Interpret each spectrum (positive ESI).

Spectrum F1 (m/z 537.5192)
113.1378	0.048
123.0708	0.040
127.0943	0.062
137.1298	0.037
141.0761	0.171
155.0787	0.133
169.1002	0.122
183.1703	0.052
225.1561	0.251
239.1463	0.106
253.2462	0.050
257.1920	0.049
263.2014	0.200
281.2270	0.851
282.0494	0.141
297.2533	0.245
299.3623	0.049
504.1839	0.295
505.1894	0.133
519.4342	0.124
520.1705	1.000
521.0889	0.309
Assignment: Fragments with one fitting formula: 169.1002 C13H13+, 141.0761 C5H9N4O+. No confident formula. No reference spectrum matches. Retention time: 73.7 min.

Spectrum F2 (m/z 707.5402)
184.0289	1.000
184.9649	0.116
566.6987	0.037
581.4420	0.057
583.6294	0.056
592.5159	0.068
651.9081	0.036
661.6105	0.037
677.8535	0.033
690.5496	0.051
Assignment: Tentative composition C42H75O8+. Retention time: 79.1 min.

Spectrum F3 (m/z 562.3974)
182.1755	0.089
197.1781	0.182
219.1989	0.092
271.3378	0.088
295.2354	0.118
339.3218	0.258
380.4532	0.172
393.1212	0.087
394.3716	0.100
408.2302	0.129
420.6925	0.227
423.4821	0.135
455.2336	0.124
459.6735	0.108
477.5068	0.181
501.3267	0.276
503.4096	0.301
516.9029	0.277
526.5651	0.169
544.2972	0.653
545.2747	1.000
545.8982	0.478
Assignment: No confident formula. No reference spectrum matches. Retention time: 80.4 min.

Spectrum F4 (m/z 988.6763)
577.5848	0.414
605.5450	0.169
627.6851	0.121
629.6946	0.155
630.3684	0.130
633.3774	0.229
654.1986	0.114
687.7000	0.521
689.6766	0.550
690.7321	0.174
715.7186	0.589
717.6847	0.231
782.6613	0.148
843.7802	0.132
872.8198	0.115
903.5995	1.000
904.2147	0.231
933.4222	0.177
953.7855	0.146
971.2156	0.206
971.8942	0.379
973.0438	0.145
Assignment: Tentative composition C53H99NO13P+. Retention time: 87.2 min.

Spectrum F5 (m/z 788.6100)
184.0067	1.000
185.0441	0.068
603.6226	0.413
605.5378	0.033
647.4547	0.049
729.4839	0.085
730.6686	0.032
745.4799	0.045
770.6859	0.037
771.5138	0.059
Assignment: Tentative composition C44H87NO8P+. Retention time: 90.1 min.

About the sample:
Organism: Homo sapiens
MS platform: LTQ Orbitrap Velos
Study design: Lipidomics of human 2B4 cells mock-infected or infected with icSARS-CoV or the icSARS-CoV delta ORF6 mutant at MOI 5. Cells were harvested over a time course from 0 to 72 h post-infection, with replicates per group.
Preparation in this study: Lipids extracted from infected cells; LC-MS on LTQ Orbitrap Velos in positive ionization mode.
Sample metadata: strain: 2B4; method: lipidomics, positive ionization, LTQ Orbitrap Velos; dose: MOI 5; material: cells; time: 0 h post-infection; treatment: icSARS-CoV delta ORF6 mutant infection
Project: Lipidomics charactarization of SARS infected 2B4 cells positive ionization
